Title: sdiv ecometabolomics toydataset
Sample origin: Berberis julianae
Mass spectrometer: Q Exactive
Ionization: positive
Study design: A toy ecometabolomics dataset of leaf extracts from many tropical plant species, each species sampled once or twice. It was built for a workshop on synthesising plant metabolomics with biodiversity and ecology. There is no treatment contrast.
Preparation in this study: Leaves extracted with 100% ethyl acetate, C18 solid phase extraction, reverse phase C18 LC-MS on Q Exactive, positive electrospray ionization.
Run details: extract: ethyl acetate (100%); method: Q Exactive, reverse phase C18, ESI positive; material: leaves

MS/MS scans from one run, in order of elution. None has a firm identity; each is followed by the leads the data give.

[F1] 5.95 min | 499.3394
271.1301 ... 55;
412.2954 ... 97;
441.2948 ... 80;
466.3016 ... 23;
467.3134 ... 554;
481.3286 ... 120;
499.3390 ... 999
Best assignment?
Mass differences fit H2O to 481.3286, CH4O to 467.3134. Formula candidates: C26H47N2O7+ (score 0.56, explains 88%). If right, neutral C26H46N2O7, [M+H]+. If C26H47N2O7+: peaks explained: 481.3286 C26H45N2O6+, 467.3134 C25H43N2O6+, 441.2948 C23H41N2O6+, 271.1301 C12H19N2O5+.

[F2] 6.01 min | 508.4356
69.0705 ... 47 (C5H9+);
81.0707 ... 86 (C6H9+);
165.0908 ... 447 (C10H13O2+);
318.2112 ... 103;
381.3082 ... 46;
381.3491 ... 84;
427.3568 ... 999 (C29H47O2+ (C2H11NO2 lost));
445.3647 ... 111
What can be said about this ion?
C31H58NO4+; most likely C31H54O4 as [M+NH4]+. No structure assigned. Likely class: Prenol lipids.

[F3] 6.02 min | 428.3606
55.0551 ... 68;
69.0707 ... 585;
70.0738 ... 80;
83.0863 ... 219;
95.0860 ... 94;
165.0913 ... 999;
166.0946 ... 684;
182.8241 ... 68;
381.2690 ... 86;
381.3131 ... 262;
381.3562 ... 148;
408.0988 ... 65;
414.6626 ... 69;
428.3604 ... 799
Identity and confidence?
Low-mass fragments fit 95.0860 C7H11+, 83.0863 C6H11+, 69.0707 C5H9+, 55.0551 C4H7+.

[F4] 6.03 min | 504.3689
69.0706 ... 67 (C5H9+);
79.0549 ... 65 (C6H7+);
91.0549 ... 67 (C7H7+);
93.0707 ... 107 (C7H9+);
107.0859 ... 88 (C8H11+);
121.0654 ... 109 (C8H9O+);
121.1025 ... 146 (C9H13+);
131.0860 ... 999 (C10H11+);
145.1015 ... 301 (C11H13+);
149.0965 ... 509 (C10H13O+);
163.1124 ... 116 (C11H15O+);
191.1075 ... 419 (C12H15O2+);
209.1175 ... 759 (C12H17O3+);
278.2104 ... 55
What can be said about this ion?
Ion formula probably C30H50NO5+.

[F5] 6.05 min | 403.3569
57.0707 ... 53 (C4H9+);
69.0708 ... 170 (C5H9+);
83.0864 ... 81 (C6H11+);
93.0706 ... 231 (C7H9+);
95.0862 ... 178 (C7H11+);
111.0810 ... 140 (C7H11O+);
121.0652 ... 133 (C8H9O+);
139.0757 ... 239 (C8H11O2+);
153.0913 ... 130 (C9H13O2+);
167.1071 ... 91 (C10H15O2+);
181.1217 ... 65;
195.1385 ... 89 (C12H19O2+);
209.1544 ... 53 (C13H21O2+ (C14H26 lost));
403.3580 ... 999 (precursor)
What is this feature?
Ion formula probably C27H47O2+.

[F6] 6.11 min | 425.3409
55.0550 ... 261 (C4H7+);
57.0705 ... 157 (C4H9+);
69.0705 ... 256 (C5H9+);
81.0702 ... 218 (C6H9+);
83.0861 ... 763 (C6H11+);
93.0700 ... 200 (C7H9+);
95.0858 ... 193 (C7H11+);
107.0857 ... 153 (C8H11+);
121.1010 ... 192 (C9H13+);
177.1637 ... 346 (C13H21+);
247.1684 ... 245;
287.1996 ... 999;
381.3280 ... 175;
425.3403 ... 562 (precursor)
Annotation?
The ion is C29H45O2+.

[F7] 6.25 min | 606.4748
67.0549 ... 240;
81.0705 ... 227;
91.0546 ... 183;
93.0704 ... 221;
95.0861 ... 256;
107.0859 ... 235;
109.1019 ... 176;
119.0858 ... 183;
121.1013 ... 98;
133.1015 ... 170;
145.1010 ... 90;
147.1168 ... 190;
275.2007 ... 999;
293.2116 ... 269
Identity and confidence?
Formula candidates: C36H64NO6+ (score 0.53, explains 100%). If right, neutral C36H60O6, [M+NH4]+. If C36H64NO6+: assigned ions: 293.2116 C18H29O3+, 275.2007 C18H27O2+, 147.1168 C11H15+, 145.1010 C11H13+, 133.1015 C10H13+, 121.1013 C9H13+, 119.0858 C9H11+, 109.1019 C8H13+, 107.0859 C8H11+, 95.0861 C7H11+, 93.0704 C7H9+, 91.0546 C7H7+, 81.0705 C6H9+, 67.0549 C5H7+.

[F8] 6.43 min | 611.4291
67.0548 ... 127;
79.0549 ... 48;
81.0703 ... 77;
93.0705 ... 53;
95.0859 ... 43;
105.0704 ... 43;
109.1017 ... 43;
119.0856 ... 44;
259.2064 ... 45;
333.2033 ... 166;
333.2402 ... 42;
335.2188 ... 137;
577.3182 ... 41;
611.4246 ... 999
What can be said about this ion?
Low-mass fragments fit 119.0856 C9H11+, 109.1017 C8H13+, 105.0704 C8H9+, 95.0859 C7H11+, 93.0705 C7H9+, 81.0703 C6H9+, 79.0549 C6H7+, 67.0548 C5H7+.

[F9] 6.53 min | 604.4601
67.0552 ... 167 (C5H7+);
69.0709 ... 134 (C5H9+);
79.0551 ... 362 (C6H7+);
81.0708 ... 225 (C6H9+);
93.0707 ... 577 (C7H9+);
95.0863 ... 187 (C7H11+);
107.0862 ... 366 (C8H11+);
109.1017 ... 122 (C8H13+);
119.0862 ... 127 (C9H11+);
121.1017 ... 415 (C9H13+);
133.1017 ... 159 (C10H13+);
135.1172 ... 385 (C10H15+);
149.1329 ... 168 (C11H17+);
277.2168 ... 999 (C18H29O2+)
What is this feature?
Ion formula probably C36H62NO6+.

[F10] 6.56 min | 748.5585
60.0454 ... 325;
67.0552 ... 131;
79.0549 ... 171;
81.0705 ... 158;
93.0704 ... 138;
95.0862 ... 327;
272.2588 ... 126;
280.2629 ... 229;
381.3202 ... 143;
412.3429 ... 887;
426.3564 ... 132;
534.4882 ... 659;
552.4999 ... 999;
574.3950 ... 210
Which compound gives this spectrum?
Formula candidates: C40H78NO11+ (score 0.69, explains 92%). If right, neutral C40H77NO11, [M+H]+. If C40H78NO11+: assigned ions: 574.3950 C30H56NO9+, 552.4999 C34H66NO4+, 534.4882 C34H64NO3+, 412.3429 C24H46NO4+, 280.2629 C18H34NO+, 272.2588 C16H34NO2+, 95.0862 C7H11+, 93.0704 C7H9+, 81.0705 C6H9+, 79.0549 C6H7+, 67.0552 C5H7+, 60.0454 C2H6NO+.

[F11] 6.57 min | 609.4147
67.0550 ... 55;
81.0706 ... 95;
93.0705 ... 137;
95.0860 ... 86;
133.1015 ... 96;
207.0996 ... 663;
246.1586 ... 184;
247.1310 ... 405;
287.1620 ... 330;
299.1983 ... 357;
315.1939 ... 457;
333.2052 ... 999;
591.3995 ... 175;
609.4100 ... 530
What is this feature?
Low-mass fragments fit 133.1015 C10H13+, 95.0860 C7H11+, 93.0705 C7H9+, 81.0706 C6H9+, 67.0550 C5H7+.

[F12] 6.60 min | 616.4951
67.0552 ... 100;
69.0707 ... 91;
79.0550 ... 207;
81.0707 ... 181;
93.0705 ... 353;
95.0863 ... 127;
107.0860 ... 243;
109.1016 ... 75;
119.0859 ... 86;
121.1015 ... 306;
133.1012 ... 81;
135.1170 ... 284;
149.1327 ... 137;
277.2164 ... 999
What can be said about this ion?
Formula candidates: C38H66NO5+ (score 0.74, explains 100%). If right, neutral C38H62O5, [M+NH4]+. If C38H66NO5+: main product ions: 277.2164 C18H29O2+, 149.1327 C11H17+, 135.1170 C10H15+, 133.1012 C10H13+, 121.1015 C9H13+, 119.0859 C9H11+, 109.1016 C8H13+, 107.0860 C8H11+, 95.0863 C7H11+, 93.0705 C7H9+, 81.0707 C6H9+, 79.0550 C6H7+, 69.0707 C5H9+, 67.0552 C5H7+.

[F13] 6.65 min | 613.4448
63.9134 ... 22;
68.9949 ... 22 (CH2NaO2+);
81.0705 ... 27 (C6H9+);
213.9415 ... 34;
317.1131 ... 35;
333.2042 ... 122 (C18H30NaO4+);
335.2191 ... 121 (C18H32NaO4+);
381.2840 ... 59;
381.3269 ... 106;
404.3970 ... 31;
613.4433 ... 999 (precursor)
Best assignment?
Ion formula probably C36H62NaO6+.
Possible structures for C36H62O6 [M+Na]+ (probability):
  CCCCC=CCCC=CCCCCCCCC(=O)OOOOC(=O)CCCCCCCC=CCCC=CCCCC: 0.10
  CC(C)C(OC(=O)OOC(=O)OC(C(C)C)C(C1CCCCC1)C1CCCCC1)C(C1CCCCC1)C1CCCCC1: 0.04
  not listed: 0.86

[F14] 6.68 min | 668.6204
57.0706 ... 69 (C4H9+);
71.0863 ... 57 (C5H11+);
283.2632 ... 973 (C18H35O2+);
311.2939 ... 999 (C20H39O2+);
381.2873 ... 135;
381.3312 ... 108;
668.6179 ... 932 (precursor)
What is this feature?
Ion formula probably C41H82NO5+.

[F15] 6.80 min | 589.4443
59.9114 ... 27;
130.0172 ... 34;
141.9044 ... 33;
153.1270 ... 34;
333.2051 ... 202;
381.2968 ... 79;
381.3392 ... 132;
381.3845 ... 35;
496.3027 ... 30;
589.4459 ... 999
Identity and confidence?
Ion formula probably C36H61O6+. This ion alone may not settle the call.

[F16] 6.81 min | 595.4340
299.1982 ... 122 (C18H28NaO2+);
317.2084 ... 999 (C18H30NaO3+);
319.2241 ... 341 (C18H32NaO3+);
595.4308 ... 281 (precursor)
Identity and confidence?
C36H60NaO5+; most likely C36H60O5 as [M+Na]+. No structure assigned.

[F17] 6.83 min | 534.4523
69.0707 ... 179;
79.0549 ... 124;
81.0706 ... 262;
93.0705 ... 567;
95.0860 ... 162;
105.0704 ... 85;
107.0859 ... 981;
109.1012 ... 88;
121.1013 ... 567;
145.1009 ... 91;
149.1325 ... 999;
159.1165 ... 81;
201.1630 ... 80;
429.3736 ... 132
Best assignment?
Formula candidates: C33H60NO4+ (score 0.89, explains 97%). If C33H60NO4+: peaks explained: 429.3736 C29H49O2+, 159.1165 C12H15+, 149.1325 C11H17+, 145.1009 C11H13+, 121.1013 C9H13+, 109.1012 C8H13+, 107.0859 C8H11+, 105.0704 C8H9+, 95.0860 C7H11+, 93.0705 C7H9+, 81.0706 C6H9+, 79.0549 C6H7+, 69.0707 C5H9+.

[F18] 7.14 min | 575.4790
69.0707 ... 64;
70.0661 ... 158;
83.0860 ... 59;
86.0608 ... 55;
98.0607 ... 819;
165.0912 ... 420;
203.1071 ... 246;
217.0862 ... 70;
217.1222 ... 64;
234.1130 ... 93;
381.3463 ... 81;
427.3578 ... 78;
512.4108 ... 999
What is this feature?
Formula candidates: C35H63N2O4+ (score 0.62, explains 89%). If C35H63N2O4+: main product ions: 512.4108 C33H54NO3+, 427.3578 C29H47O2+, 234.1130 C13H16NO3+, 217.1222 C14H17O2+, 217.0862 C13H13O3+, 203.1071 C13H15O2+, 165.0912 C10H13O2+, 98.0607 C5H8NO+, 86.0608 C4H8NO+, 83.0860 C6H11+, 70.0661 C4H8N+, 69.0707 C5H9+.

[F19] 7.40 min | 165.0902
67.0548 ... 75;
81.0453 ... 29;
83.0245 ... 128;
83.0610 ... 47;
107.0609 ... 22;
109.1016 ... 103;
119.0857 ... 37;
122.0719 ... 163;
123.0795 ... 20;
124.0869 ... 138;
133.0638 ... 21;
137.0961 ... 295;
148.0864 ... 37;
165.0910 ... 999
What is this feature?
The ion is C10H13O2+. Possibly formed in the source.

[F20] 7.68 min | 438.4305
57.0708 ... 54 (C4H9+);
71.0864 ... 51 (C5H11+);
88.0764 ... 999 (C4H10NO+);
89.0603 ... 242;
133.0861 ... 145;
239.1489 ... 273;
368.3904 ... 226 (C24H50NO+ (C4H6O lost));
438.4309 ... 552 (precursor)
What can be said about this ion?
Ion formula probably C28H56NO2+.

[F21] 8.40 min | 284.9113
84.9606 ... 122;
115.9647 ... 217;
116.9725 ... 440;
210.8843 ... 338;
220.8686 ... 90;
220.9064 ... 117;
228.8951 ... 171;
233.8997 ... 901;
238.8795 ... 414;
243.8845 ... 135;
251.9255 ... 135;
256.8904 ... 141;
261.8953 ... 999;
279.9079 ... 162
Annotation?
Reads as inorganic or metal-containing ion.

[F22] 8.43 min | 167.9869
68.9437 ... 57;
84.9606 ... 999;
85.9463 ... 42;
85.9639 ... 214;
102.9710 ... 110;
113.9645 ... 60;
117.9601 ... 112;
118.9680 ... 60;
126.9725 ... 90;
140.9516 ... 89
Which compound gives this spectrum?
Reads as inorganic or metal-containing ion.

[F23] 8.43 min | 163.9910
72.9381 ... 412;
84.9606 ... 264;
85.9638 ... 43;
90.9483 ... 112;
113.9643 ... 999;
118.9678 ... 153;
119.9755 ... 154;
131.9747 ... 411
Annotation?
Reads as inorganic or metal-containing ion.
